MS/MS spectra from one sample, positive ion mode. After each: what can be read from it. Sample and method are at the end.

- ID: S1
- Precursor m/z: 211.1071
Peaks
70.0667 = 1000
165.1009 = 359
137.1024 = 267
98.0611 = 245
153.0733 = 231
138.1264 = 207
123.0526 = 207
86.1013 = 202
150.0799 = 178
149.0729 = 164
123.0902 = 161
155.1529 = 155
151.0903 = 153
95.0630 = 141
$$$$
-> C10H15N2O3+; most likely C10H14N2O3 as [M+H]+. No structure assigned. Some main peaks are unassigned, so the spectrum may be mixed. RT 9.8 min.

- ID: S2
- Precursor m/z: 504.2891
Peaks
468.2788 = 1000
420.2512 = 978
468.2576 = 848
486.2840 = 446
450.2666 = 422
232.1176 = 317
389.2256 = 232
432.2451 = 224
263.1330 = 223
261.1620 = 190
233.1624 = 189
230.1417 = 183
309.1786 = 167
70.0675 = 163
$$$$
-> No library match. Formula: undetermined. RT 10.3 min.

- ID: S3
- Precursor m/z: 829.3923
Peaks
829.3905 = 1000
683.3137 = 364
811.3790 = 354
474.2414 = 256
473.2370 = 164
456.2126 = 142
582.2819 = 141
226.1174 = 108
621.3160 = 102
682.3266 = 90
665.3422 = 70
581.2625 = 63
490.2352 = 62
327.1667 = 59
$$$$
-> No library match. Formula: undetermined. RT 9.9 min.

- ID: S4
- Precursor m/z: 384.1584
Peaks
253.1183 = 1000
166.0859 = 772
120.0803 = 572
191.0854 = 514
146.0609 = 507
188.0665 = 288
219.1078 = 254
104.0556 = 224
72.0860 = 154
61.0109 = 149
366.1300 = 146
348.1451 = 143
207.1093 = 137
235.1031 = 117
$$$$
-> C17H26N3O5S+; most likely C17H25N3O5S as [M+H]+. No structure assigned. Estimated probability 0.81. RT 10.1 min.
Peaks:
61.0109: C2H5S+
120.0803: C8H10N+
146.0609: C9H8NO+
166.0859: C9H12NO2+
188.0665: C6H10N3O4+
219.1078: C13H17NS+•
235.1031: C13H17NOS+•
253.1183: C12H17N2O4+
Chance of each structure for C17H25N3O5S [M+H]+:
0.20 Met-Ser-Phe, CSCCC(N)C(=O)NC(CO)C(=O)NC(Cc1ccccc1)C(=O)O
0.16 Ser-Met-Phe, CSCCC(NC(=O)C(N)CO)C(=O)NC(Cc1ccccc1)C(=O)O
0.06 Met-Phe-Ser, CSCCC(N)C(=O)NC(Cc1ccccc1)C(=O)NC(CO)C(=O)O
0.58 other

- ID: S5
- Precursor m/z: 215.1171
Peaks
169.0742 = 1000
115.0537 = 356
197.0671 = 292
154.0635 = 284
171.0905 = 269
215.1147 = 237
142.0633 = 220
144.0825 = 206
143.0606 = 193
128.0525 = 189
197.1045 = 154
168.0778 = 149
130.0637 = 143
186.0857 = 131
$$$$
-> Tentative composition C13H15N2O+. Some main peaks are unassigned, so the spectrum may be mixed. RT 9.9 min.

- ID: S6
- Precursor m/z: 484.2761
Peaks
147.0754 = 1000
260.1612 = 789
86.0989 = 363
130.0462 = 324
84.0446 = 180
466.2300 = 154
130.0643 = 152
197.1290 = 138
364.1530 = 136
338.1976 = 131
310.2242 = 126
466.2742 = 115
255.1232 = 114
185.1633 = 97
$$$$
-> Tentative composition C22H38N5O7+. Estimated probability 0.81. RT 10.3 min.
Peaks:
84.0446: C4H6NO+
197.1290: C10H17N2O2+
260.1612: C11H22N3O4+
364.1530: C19H24O7+•

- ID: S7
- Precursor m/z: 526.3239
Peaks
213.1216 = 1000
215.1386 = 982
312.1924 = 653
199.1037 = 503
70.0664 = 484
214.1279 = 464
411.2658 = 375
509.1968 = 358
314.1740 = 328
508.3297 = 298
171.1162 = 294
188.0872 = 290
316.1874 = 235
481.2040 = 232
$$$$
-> Tentative composition C25H44N5O7+. This spectrum alone may not be enough to confirm it. Estimated probability 0.57. RT 9.8 min.
Peaks:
70.0664: C4H8N+
171.1162: C13H15+
199.1037: C4H15N4O5+
213.1216: C8H15N5O2+•
215.1386: C10H19N2O3+
312.1924: C15H26N3O4+
316.1874: C14H26N3O5+
411.2658: C23H33N5O2+•

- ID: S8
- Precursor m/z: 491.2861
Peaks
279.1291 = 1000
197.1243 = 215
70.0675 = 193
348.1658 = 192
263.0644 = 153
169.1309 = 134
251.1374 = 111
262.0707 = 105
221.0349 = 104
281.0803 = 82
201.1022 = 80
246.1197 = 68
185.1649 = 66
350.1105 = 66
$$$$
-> Tentative composition C25H39N4O6+. Estimated probability 0.57. RT 10.0 min.
Peaks:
185.1649: C10H21N2O+
197.1243: C5H17N4O4+
201.1022: C12H13N2O+
262.0707: C13H12NO5+
279.1291: C9H19N4O6+

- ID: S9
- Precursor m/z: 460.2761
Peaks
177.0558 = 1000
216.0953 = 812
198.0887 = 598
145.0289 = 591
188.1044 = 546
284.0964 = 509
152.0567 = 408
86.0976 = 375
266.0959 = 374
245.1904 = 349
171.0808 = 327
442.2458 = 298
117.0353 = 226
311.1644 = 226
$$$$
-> Tentative composition C20H38N5O7+. Another ion of the same compound would help confirm this. Estimated probability 0.88. RT 10.0 min.
Peaks:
86.0976: C5H12N+
145.0289: C9H5O2+
171.0808: C12H11O+
177.0558: C10H9O3+
188.1044: C7H14N3O3+
198.0887: C8H12N3O3+
245.1904: C17H25O+
311.1644: C18H21N3O2+•
442.2458: C20H34N4O7+•

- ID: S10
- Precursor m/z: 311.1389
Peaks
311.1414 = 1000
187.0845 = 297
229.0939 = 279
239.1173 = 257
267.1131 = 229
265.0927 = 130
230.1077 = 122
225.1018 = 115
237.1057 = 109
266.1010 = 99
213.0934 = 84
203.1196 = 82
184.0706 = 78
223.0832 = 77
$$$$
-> C18H19N2O3+; most likely C18H18N2O3 as [M+H]+. No structure assigned. RT 9.9 min.

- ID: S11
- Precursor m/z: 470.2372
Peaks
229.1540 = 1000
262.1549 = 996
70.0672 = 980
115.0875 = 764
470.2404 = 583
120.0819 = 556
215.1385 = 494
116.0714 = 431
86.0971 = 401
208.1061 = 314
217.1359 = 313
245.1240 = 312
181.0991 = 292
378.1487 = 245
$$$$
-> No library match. Formula: undetermined. Fragments with one fitting formula: 120.0819 C8H10N+, 116.0714 C5H10NO2+, 115.0875 C5H11N2O+, 86.0971 C5H12N+. Often a marker: 120.0819 (phenylalanine immonium), 86.0971 (leucine or isoleucine immonium); isomers are possible. RT 10.2 min.

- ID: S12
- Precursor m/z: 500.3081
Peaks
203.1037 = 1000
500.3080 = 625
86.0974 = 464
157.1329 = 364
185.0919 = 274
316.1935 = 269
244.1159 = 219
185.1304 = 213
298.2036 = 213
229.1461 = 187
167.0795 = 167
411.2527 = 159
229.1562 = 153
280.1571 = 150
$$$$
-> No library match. Formula: undetermined. Fragments with one fitting formula: 86.0974 C5H12N+. Often a marker: 86.0974 (leucine or isoleucine immonium); isomers are possible. RT 9.9 min.

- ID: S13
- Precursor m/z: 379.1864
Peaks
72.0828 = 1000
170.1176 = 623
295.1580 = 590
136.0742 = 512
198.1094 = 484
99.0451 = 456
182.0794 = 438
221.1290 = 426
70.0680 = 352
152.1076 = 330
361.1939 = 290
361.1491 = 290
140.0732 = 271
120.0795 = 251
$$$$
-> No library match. Formula: undetermined. Fragments with one fitting formula: 99.0451 C5H7O2+. RT 9.9 min.

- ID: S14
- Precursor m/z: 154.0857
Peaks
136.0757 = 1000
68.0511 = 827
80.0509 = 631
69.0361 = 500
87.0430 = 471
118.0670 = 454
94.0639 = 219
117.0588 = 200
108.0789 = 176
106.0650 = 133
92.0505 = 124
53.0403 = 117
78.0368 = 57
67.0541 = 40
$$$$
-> Ion formula C8H12NO2+; adduct and structure open. Another ion of the same compound would help confirm this. RT 10.2 min.

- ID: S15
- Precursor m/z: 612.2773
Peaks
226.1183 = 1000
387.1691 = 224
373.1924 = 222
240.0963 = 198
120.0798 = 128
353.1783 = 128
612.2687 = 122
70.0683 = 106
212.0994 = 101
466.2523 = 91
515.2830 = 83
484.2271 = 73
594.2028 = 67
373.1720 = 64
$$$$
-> Tentative composition C29H38N7O8+. Estimated probability 0.57. RT 10.3 min.
Peaks:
226.1183: C10H16N3O3+
373.1924: C24H25N2O2+

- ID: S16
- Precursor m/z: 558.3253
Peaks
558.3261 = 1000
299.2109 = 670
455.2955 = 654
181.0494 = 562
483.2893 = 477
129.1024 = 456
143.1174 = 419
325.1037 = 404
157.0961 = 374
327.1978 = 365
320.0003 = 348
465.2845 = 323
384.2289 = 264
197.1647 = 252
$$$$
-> Tentative composition C24H44N7O8+. Another ion of the same compound would help confirm this. Estimated probability 0.79. RT 9.9 min.
Peaks:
129.1024: C6H13N2O+
143.1174: C7H15N2O+
181.0494: C9H9O4+
197.1647: C11H21N2O+
325.1037: C14H17N2O7+
384.2289: C22H30N3O3+
465.2845: C22H37N6O5+
558.3261: C24H44N7O8+ (precursor)

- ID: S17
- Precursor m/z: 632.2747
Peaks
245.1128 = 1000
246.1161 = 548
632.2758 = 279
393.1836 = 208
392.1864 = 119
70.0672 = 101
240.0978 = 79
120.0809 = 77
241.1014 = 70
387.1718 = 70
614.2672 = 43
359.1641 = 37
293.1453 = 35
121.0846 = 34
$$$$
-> C29H39N6O10+; most likely C29H38N6O10 as [M+H]+. No structure assigned. Class: Polypeptides. What was isolated is the M+1 isotope of that ion. Estimated probability 0.85. RT 10.0 min.

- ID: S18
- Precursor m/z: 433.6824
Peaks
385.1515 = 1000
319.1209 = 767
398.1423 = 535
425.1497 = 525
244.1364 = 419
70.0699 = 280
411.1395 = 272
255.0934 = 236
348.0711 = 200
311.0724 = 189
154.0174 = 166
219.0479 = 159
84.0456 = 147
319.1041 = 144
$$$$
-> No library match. Formula: undetermined. Fragments with one fitting formula: 84.0456 C4H6NO+. RT 10.3 min.

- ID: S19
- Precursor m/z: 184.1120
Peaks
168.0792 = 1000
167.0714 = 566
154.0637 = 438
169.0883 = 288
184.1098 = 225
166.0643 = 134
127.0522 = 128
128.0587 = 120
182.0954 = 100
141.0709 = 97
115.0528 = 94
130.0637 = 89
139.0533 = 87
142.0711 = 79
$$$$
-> Tentative composition C13H14N+. This spectrum alone may not be enough to confirm it. RT 10.2 min.

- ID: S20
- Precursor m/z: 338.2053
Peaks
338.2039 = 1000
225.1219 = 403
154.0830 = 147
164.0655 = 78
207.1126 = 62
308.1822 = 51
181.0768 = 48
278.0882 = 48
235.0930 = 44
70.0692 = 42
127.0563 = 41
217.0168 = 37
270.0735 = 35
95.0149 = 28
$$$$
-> C15H29N3NaO4+; most likely C15H29N3O4 as [M+Na]+. No structure assigned. Another ion of the same compound would help confirm this. Estimated probability 0.88. RT 10.0 min.
Peaks:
154.0830: C3H12N3O4+
225.1219: C9H18N2NaO3+
338.2039: C15H29N3NaO4+ (precursor)

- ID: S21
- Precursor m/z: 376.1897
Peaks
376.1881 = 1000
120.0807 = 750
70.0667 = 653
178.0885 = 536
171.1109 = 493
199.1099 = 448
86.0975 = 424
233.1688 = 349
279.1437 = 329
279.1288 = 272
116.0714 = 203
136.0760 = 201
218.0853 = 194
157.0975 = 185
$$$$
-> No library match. Formula: undetermined. Fragments with one fitting formula: 120.0807 C8H10N+, 116.0714 C5H10NO2+, 86.0975 C5H12N+. Often a marker: 120.0807 (phenylalanine immonium), 86.0975 (leucine or isoleucine immonium); isomers are possible. RT 9.8 min.

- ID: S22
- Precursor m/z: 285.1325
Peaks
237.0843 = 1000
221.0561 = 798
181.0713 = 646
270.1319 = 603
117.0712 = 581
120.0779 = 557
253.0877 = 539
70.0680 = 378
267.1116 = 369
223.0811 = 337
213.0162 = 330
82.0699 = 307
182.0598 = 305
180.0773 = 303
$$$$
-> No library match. Formula: undetermined. Fragments with one fitting formula: 117.0712 C9H9+. RT 10.2 min.

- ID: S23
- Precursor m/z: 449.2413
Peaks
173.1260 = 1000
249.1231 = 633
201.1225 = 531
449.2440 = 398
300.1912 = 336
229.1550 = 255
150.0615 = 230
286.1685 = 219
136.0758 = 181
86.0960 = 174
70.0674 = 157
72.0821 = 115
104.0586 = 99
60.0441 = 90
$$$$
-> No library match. Formula: undetermined. Fragments with one fitting formula: 86.0960 C5H12N+, 72.0821 C4H10N+, 60.0441 C2H6NO+. Often a marker: 86.0960 (leucine or isoleucine immonium); isomers are possible. RT 9.9 min.

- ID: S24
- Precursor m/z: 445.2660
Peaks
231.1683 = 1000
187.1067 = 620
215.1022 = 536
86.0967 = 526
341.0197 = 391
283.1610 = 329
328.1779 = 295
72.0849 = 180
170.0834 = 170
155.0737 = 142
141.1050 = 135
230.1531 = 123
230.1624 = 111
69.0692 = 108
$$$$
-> Tentative composition C20H37N4O7+. This spectrum alone may not be enough to confirm it. Estimated probability 0.56. RT 10.1 min.
Peaks:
69.0692: C5H9+
86.0967: C5H12N+
155.0737: C11H9N+•
170.0834: C11H10N2+•
215.1022: C9H15N2O4+
283.1610: C9H23N4O6+
328.1779: C16H26NO6+

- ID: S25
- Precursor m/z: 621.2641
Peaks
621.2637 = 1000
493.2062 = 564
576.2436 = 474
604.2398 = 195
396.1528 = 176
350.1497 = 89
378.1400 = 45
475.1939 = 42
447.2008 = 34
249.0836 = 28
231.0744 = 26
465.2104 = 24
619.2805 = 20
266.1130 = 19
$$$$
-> C29H38N6NaO8+; most likely C29H38N6O8 as [M+Na]+. No structure assigned. Another ion of the same compound would help confirm this. Estimated probability 0.80. RT 10.3 min.
Peaks:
576.2436: C28H35N5NaO7+
604.2398: C29H35N5NaO8+
621.2637: C29H38N6NaO8+ (precursor)

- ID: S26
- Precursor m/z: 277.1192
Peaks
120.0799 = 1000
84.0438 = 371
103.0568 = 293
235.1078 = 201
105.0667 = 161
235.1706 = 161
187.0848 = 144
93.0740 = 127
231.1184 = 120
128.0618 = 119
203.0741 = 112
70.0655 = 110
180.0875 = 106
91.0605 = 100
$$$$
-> C14H17N2O4+; most likely C14H16N2O4 as [M+H]+. No structure assigned. RT 9.9 min.

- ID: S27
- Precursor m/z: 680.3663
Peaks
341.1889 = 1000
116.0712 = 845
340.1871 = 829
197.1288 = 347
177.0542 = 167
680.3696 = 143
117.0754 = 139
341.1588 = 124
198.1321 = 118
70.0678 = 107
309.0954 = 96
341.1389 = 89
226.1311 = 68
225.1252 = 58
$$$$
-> Tentative composition C32H51N6O10+. What was isolated is the M+1 isotope of that ion. Estimated probability 0.80. RT 10.0 min.

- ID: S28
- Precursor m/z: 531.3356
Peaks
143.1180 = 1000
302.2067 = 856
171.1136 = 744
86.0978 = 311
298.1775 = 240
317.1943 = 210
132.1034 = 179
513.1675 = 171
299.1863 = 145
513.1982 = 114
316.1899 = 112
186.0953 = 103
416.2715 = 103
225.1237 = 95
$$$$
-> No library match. Formula: undetermined. Fragments with one fitting formula: 132.1034 C6H14NO2+, 86.0978 C5H12N+. Often a marker: 86.0978 (leucine or isoleucine immonium); isomers are possible. RT 10.2 min.

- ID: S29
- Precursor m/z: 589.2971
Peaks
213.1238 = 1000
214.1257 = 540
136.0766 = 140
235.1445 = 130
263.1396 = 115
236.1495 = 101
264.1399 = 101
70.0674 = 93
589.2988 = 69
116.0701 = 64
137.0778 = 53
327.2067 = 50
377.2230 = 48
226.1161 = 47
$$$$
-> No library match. Formula: undetermined. Fragments with one fitting formula: 136.0766 C8H10NO+, 116.0701 C5H10NO2+. RT 9.8 min.

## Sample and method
Source given for the study: vinegar
Mass spectrometer: Agilent 5977B,  TripleTOF5600
Run details: material: commercial vinegar
Title: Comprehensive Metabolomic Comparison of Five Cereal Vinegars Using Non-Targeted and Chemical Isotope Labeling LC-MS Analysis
